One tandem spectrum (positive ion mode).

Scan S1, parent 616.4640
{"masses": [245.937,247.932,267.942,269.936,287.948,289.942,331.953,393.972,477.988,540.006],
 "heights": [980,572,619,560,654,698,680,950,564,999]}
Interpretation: The ion is C30H66NO11+. A better scan would help confirm this. Much of the strong signal is not assigned to this ion. Retention time: 4.8 min.

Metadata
Mass spectrometer: impact
Run type: blank
Method: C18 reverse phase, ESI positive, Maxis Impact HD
Project: Malawi Legume Study
Tags: Stool, metabolomics
Repository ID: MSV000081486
